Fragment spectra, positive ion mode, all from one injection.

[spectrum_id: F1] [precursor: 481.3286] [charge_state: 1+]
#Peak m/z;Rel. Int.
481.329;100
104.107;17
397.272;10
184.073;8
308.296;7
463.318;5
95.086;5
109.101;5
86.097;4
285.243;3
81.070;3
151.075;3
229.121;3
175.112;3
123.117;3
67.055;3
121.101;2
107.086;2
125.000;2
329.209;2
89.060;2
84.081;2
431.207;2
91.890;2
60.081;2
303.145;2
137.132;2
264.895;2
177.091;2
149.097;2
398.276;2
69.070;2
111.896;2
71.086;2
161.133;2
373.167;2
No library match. Formula: undetermined. Neutral losses: H2O to 463.318. Low-mass fragments fit 161.133 C12H17+, 149.097 C10H13O+, 137.132 C10H17+, 123.117 C9H15+, 109.101 C8H13+, 107.086 C8H11+, 104.107 C5H14NO+, 95.086 C7H11+, 89.060 C4H9O2+, 86.097 C5H12N+, 84.081 C5H10N+, 81.070 C6H9+, 71.086 C5H11+, 69.070 C5H9+, 67.055 C5H7+. Retention time: 303 s.

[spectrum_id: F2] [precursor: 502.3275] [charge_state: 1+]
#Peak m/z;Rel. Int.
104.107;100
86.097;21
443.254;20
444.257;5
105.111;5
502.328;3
Ion C24H50NNaO6P+, likely [M+Na]+ of C24H50NO6P; structure open. Class: Glycerophospholipids. Retention time: 315 s.
Fragment ions: 502.328 precursor; 443.254 C21H41NaO6P+ (loss of C3H9N); 104.107 C5H14NO+; 86.097 C5H12N+

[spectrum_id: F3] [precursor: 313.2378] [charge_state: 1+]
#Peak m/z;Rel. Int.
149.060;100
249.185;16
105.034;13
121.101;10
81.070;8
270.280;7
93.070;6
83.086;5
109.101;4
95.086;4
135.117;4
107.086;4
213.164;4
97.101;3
Ion C18H33O4+, likely [M+H]+ of C18H32O4; structure open. Retention time: 306 s.
Fragment ions: 249.185 C16H25O2+ (loss of C2H8O2); 149.060 C9H9O2+ (loss of C9H24O2); 109.101 C8H13+; 105.034 C7H5O+; 95.086 C7H11+; 93.070 C7H9+; 83.086 C6H11+; 81.070 C6H9+
Chance of each structure for C18H32O4 [M+H]+: dimethyl (E)-hexadec-7-enedioate, COC(=O)CCCCCC=CCCCCCCCC(=O)OC 0.50; something else 0.50

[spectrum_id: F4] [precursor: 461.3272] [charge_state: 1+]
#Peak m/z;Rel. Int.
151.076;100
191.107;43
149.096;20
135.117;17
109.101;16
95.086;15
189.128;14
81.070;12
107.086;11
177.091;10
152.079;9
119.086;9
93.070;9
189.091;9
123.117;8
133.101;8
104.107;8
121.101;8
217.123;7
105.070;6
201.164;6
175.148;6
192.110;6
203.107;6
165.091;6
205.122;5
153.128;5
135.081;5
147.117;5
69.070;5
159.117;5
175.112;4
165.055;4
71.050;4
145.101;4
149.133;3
Ion C28H45O5+, likely [M+H]+ of C28H44O5; structure open. Class: Prenol lipids. Retention time: 308 s.
Fragment ions: 217.123 C14H17O2+; 205.122 C13H17O2+; 203.107 C13H15O2+; 201.164 C15H21+; 191.107 C12H15O2+; 189.128 C13H17O+; 189.091 C12H13O2+; 177.091 C11H13O2+; 175.148 C13H19+; 175.112 C12H15O+; 165.091 C10H13O2+; 159.117 C12H15+; 153.128 C10H17O+; 151.076 C9H11O2+; 149.096 C10H13O+; 147.117 C11H15+; 135.117 C10H15+; 135.081 C9H11O+; 133.101 C10H13+; 123.117 C9H15+; 119.086 C9H11+; 109.101 C8H13+; 107.086 C8H11+; 105.070 C8H9+; 95.086 C7H11+; 93.070 C7H9+; 81.070 C6H9+; 69.070 C5H9+

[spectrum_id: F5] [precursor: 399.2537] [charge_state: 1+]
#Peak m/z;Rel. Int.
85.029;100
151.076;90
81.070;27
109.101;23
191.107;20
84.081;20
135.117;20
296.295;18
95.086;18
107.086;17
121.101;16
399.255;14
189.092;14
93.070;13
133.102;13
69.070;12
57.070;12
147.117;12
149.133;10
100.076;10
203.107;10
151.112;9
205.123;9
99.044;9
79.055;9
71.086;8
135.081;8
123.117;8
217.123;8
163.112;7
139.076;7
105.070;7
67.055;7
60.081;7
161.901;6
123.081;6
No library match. Formula: undetermined. Low-mass fragments fit 163.112 C11H15O+, 151.112 C10H15O+, 151.076 C9H11O2+, 149.133 C11H17+, 147.117 C11H15+, 135.117 C10H15+, 135.081 C9H11O+, 133.102 C10H13+, 123.117 C9H15+, 123.081 C8H11O+, 109.101 C8H13+, 107.086 C8H11+, 100.076 C5H10NO+, 99.044 C5H7O2+, 95.086 C7H11+, 93.070 C7H9+, 85.029 C4H5O2+, 84.081 C5H10N+, 81.070 C6H9+, 79.055 C6H7+, 71.086 C5H11+, 69.070 C5H9+, 67.055 C5H7+, 60.081 C3H10N+. Retention time: 311 s.

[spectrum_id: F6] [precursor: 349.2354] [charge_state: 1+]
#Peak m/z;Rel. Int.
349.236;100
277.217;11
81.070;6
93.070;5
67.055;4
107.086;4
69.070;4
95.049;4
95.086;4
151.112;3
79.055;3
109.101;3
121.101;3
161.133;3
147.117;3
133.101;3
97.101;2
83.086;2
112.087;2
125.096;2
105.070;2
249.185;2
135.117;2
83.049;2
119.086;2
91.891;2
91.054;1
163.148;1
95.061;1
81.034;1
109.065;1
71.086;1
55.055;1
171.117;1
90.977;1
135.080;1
Ion formula probably C19H34NaO4+. This scan alone may not settle the call. Retention time: 308 s.
Fragment ions: 349.236 precursor; 277.217 C18H29O2+ (loss of CH5NaO2); 249.185 C16H25O2+ (loss of C3H9NaO2); 171.117 C13H15+ (loss of C6H19NaO4); 163.148 C12H19+ (loss of C7H15NaO4); 161.133 C12H17+ (loss of C7H17NaO4); 151.112 C10H15O+ (loss of C9H19NaO3); 147.117 C11H15+; 135.117 C10H15+; 135.080 C9H11O+; 133.101 C10H13+; 125.096 C8H13O+; 119.086 C9H11+; 109.101 C8H13+; 109.065 C7H9O+; 107.086 C8H11+; 105.070 C8H9+; 97.101 C7H13+; 95.086 C7H11+; 95.049 C6H7O+; 93.070 C7H9+; 91.054 C7H7+; 83.086 C6H11+; 83.049 C5H7O+; 81.070 C6H9+; 81.034 C5H5O+; 79.055 C6H7+; 71.086 C5H11+; 69.070 C5H9+; 67.055 C5H7+; 55.055 C4H7+

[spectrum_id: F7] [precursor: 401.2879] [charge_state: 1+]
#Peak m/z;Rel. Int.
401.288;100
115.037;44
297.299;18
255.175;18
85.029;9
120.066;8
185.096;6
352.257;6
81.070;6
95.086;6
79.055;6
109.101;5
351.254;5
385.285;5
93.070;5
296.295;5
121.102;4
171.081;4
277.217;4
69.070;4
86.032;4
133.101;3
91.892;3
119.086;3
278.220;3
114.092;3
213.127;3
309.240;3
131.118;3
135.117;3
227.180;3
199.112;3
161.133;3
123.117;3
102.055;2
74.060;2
Ion formula probably C20H42NaO6+. Retention time: 303 s.
Fragment ions: 401.288 precursor; 309.240 C17H34NaO3+ (loss of C3H8O3); 277.217 C18H29O2+ (loss of C2H13NaO4); 161.133 C12H17+; 135.117 C10H15+; 133.101 C10H13+; 123.117 C9H15+; 119.086 C9H11+; 115.037 C3H8NaO3+; 109.101 C8H13+; 95.086 C7H11+; 93.070 C7H9+; 85.029 C4H5O2+; 81.070 C6H9+; 79.055 C6H7+; 69.070 C5H9+

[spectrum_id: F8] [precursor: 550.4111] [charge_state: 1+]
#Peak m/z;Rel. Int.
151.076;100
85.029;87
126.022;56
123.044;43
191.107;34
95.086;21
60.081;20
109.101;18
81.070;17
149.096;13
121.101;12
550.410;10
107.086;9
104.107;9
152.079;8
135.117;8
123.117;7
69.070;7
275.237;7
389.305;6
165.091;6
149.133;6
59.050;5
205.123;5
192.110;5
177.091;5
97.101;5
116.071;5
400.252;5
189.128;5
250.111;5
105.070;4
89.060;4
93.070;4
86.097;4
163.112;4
Ion C32H56NO6+, likely [M+H]+ of C32H55NO6; structure open. This scan alone may not settle the call. Retention time: 305 s.
Fragment ions: 550.410 precursor; 389.305 C25H41O3+ (loss of C7H15NO3); 275.237 C19H31O+; 205.123 C13H17O2+; 191.107 C12H15O2+; 189.128 C13H17O+; 177.091 C11H13O2+; 165.091 C10H13O2+; 163.112 C11H15O+; 151.076 C9H11O2+; 149.133 C11H17+; 149.096 C10H13O+; 135.117 C10H15+; 123.117 C9H15+; 123.044 C7H7O2+; 116.071 C5H10NO2+; 109.101 C8H13+; 107.086 C8H11+; 105.070 C8H9+; 104.107 C5H14NO+; 97.101 C7H13+; 95.086 C7H11+; 93.070 C7H9+; 86.097 C5H12N+; 85.029 C4H5O2+; 81.070 C6H9+; 69.070 C5H9+; 60.081 C3H10N+; 59.050 C3H7O+
Chance of each structure for C32H55NO6 [M+H]+: C[N+](C)(C)CC(CC(=O)[O-])OC(=O)CCCCCCCCCCCCCCCCCCc1cc(O)cc(O)c1 (in silico) 0.20; something else 0.80

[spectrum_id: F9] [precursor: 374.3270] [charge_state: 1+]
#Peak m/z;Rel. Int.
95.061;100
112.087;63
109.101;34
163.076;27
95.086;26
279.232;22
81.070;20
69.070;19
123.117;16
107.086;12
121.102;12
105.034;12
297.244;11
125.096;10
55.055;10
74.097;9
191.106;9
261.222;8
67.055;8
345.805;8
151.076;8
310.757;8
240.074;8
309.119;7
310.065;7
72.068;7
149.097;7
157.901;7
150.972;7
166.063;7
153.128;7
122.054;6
Ion C21H44NO4+, likely [M+NH4]+ of C21H40O4; structure open. This scan alone may not settle the call. Retention time: 312 s.
Fragment ions: 297.244 C18H33O3+ (loss of C3H11NO); 279.232 C18H31O2+ (loss of C3H13NO2); 261.222 C18H29O+ (loss of C3H15NO3); 153.128 C10H17O+; 151.076 C9H11O2+; 149.097 C10H13O+; 125.096 C8H13O+; 123.117 C9H15+; 109.101 C8H13+; 107.086 C8H11+; 105.034 C7H5O+; 95.086 C7H11+; 81.070 C6H9+; 69.070 C5H9+; 67.055 C5H7+; 55.055 C4H7+

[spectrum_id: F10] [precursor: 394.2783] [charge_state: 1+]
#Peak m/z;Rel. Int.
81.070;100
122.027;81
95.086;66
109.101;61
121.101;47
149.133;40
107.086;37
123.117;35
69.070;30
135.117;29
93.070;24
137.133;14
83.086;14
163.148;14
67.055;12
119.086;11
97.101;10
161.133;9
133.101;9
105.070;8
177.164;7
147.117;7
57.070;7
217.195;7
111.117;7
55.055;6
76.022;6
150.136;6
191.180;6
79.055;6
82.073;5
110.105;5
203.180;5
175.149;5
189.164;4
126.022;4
[M+H]+ of C23H39NO2S; best candidate, uncertain: S-geranylgeranyl-cysteine, CC(C)=CCCC(C)=CCCC(C)=CCCC(C)=CCSCC(N)C(=O)O. Class: Prenol lipids. Retention time: 310 s.
Fragment ions: 217.195 C16H25+ (loss of C7H15NO2S); 203.180 C15H23+ (loss of C8H17NO2S); 191.180 C14H23+; 189.164 C14H21+; 177.164 C13H21+; 175.149 C13H19+; 163.148 C12H19+; 161.133 C12H17+; 149.133 C11H17+; 147.117 C11H15+; 137.133 C10H17+; 135.117 C10H15+; 133.101 C10H13+; 123.117 C9H15+; 122.027 C3H8NO2S+; 119.086 C9H11+; 111.117 C8H15+; 109.101 C8H13+; 107.086 C8H11+; 105.070 C8H9+; 97.101 C7H13+; 95.086 C7H11+; 93.070 C7H9+; 83.086 C6H11+; 81.070 C6H9+; 79.055 C6H7+; 76.022 C2H6NS+; 69.070 C5H9+; 67.055 C5H7+; 57.070 C4H9+; 55.055 C4H7+
Chance of each structure for C23H39NO2S [M+H]+: S-geranylgeranyl-cysteine, CC(C)=CCCC(C)=CCCC(C)=CCCC(C)=CCSCC(N)C(=O)O 0.59; CC(C)=CCCC(C)=CCC(C=C(C)CCC=C(C)C)SCC(N)C(=O)O 0.06; CC(C)=CCCC(C)=CCCC(C)=CCCC(C)=CCNC(CS)C(=O)O 0.05; CC(C)=CCCC(C)=CCCC(C)=CCCC(C)=CCOC(=O)C(N)CS 0.03; something else 0.27

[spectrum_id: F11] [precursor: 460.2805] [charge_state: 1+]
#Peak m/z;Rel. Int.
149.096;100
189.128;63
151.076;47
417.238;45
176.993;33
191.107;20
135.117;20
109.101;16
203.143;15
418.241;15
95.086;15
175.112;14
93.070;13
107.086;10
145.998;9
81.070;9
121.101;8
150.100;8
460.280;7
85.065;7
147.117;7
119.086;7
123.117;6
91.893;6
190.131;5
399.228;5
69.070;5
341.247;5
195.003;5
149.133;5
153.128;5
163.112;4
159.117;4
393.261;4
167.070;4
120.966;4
Ion C21H44NNaO6P+, likely [M+Na]+ of C21H44NO6P; structure open. Class: Glycerophospholipids. This scan alone may not settle the call. Retention time: 314 s.
Fragment ions: 460.280 precursor; 417.238 C19H39NaO6P+ (loss of C2H5N); 399.228 C19H37NaO5P+ (loss of C2H7NO); 203.143 C14H19O+; 195.003 C3H9NaO6P+; 191.107 C12H15O2+; 189.128 C13H17O+; 176.993 C3H7NaO5P+; 175.112 C12H15O+; 163.112 C11H15O+; 159.117 C12H15+; 153.128 C10H17O+; 151.076 C9H11O2+; 149.133 C11H17+; 149.096 C10H13O+; 147.117 C11H15+; 145.998 C2H6NNaO3P+; 135.117 C10H15+; 123.117 C9H15+; 119.086 C9H11+; 109.101 C8H13+; 107.086 C8H11+; 95.086 C7H11+; 93.070 C7H9+; 85.065 C5H9O+; 81.070 C6H9+; 69.070 C5H9+

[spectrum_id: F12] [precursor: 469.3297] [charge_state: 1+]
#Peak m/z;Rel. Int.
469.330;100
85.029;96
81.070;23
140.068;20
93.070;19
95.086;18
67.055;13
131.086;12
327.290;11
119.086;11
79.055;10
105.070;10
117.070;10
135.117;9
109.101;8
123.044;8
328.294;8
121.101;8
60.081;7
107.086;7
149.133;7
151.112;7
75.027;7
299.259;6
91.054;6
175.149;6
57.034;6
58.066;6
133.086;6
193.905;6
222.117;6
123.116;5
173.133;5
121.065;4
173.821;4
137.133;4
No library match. Ranked ion formulas (unconfirmed): C23H50O7P+, score 0.24. Low-mass fragments fit 151.112 C10H15O+, 149.133 C11H17+, 135.117 C10H15+, 133.086 C6H13O3+, 131.086 C10H11+, 123.044 C7H7O2+, 119.086 C9H11+, 117.070 C9H9+, 109.101 C8H13+, 107.086 C8H11+, 105.070 C8H9+, 95.086 C7H11+, 93.070 C7H9+, 91.054 C7H7+, 85.029 C4H5O2+, 81.070 C6H9+, 79.055 C6H7+, 67.055 C5H7+, 58.066 C3H8N+, 57.034 C3H5O+. Retention time: 310 s.

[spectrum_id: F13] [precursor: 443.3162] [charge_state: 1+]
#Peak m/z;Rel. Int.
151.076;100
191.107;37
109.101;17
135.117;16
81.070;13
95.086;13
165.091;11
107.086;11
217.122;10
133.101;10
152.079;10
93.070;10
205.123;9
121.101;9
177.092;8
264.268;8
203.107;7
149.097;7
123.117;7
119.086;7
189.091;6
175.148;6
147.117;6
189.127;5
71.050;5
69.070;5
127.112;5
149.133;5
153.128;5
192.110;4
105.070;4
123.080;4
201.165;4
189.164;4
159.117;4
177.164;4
Tentatively COc1cc(C)c2c(c1)CCC(C)(CCC=C(C)CCC=C(C)CCCC(C)C(=O)O)O2 or a related isomer (C28H42O4, [M+H]+). Class: Prenol lipids. Retention time: 310 s.
Fragment ions: 217.122 C14H17O2+; 205.123 C13H17O2+; 203.107 C13H15O2+; 191.107 C12H15O2+; 189.127 C13H17O+; 189.091 C12H13O2+; 177.092 C11H13O2+; 175.148 C13H19+; 165.091 C10H13O2+; 153.128 C10H17O+; 151.076 C9H11O2+; 149.133 C11H17+; 149.097 C10H13O+; 147.117 C11H15+; 135.117 C10H15+; 133.101 C10H13+; 127.112 C8H15O+; 123.117 C9H15+; 119.086 C9H11+; 109.101 C8H13+; 107.086 C8H11+; 95.086 C7H11+; 93.070 C7H9+; 81.070 C6H9+; 71.050 C4H7O+; 69.070 C5H9+
Chance of each structure for C28H42O4 [M+H]+: CC(=CCCC1(C)CCc2c(C)c(O)cc(C)c2O1)CCC=C(C)CCCC(C)C(=O)O 0.14; CC(=CCCC1(C)CCc2cc(O)c(C)c(C)c2O1)CCC=C(C)CCCC(C)C(=O)O (in silico) 0.10; COC(=O)C(C)CCCC(C)=CCCC(C)=CCCC1(C)CCc2cc(O)cc(C)c2O1 0.08; COc1cc(C)c2c(c1)CCC(C)(CCC=C(C)CCC=C(C)CCCC(C)C(=O)O)O2 0.07; something else 0.61

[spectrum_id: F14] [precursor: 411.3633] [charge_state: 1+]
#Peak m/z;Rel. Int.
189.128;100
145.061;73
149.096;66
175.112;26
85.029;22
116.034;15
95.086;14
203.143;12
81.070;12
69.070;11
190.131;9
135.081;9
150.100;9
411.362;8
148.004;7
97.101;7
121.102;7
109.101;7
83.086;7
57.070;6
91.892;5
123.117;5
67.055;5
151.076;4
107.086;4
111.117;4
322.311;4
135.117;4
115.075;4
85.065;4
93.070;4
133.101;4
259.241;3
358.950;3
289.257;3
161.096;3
Ion formula probably C29H47O+. Retention time: 312 s.
Fragment ions: 411.362 precursor; 203.143 C14H19O+; 189.128 C13H17O+; 175.112 C12H15O+; 149.096 C10H13O+; 135.081 C9H11O+; 123.117 C9H15+; 109.101 C8H13+; 97.101 C7H13+; 95.086 C7H11+; 83.086 C6H11+; 81.070 C6H9+; 69.070 C5H9+; 67.055 C5H7+; 57.070 C4H9+

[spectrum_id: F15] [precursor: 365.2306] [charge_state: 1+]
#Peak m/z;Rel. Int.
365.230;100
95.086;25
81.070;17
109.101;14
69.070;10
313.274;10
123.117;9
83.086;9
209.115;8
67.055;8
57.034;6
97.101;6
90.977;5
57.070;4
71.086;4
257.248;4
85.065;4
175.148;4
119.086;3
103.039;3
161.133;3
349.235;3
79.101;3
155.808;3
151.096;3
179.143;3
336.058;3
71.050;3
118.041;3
Ion formula probably C19H34NaO5+. This scan alone may not settle the call. Retention time: 304 s.
Fragment ions: 365.230 precursor; 257.248 C16H33O2+ (loss of C3HNaO3); 209.115 C10H18NaO3+ (loss of C9H16O2); 179.143 C12H19O+ (loss of C7H15NaO4); 175.148 C13H19+ (loss of C6H15NaO5); 161.133 C12H17+; 151.096 C6H15O4+; 123.117 C9H15+; 119.086 C9H11+; 118.041 C8H6O+•; 109.101 C8H13+; 103.039 C4H7O3+; 97.101 C7H13+; 95.086 C7H11+; 85.065 C5H9O+; 83.086 C6H11+; 81.070 C6H9+; 71.086 C5H11+; 71.050 C4H7O+; 69.070 C5H9+; 67.055 C5H7+; 57.070 C4H9+; 57.034 C3H5O+

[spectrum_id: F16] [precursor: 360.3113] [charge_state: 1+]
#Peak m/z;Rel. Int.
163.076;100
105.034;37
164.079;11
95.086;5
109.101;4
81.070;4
The ion is C20H42NO4+. This ion alone may not settle the call. Retention time: 313 s.

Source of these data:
Organism or sample type: Mus musculus
Instrument: Q Exactive
Study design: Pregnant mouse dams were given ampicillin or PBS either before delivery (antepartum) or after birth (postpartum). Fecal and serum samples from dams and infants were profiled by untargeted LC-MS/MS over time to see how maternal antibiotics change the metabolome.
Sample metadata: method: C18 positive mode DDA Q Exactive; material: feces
Dataset: Maternal Infant Mouse Antibiotics
Keywords: antibiotics, milk
Accession: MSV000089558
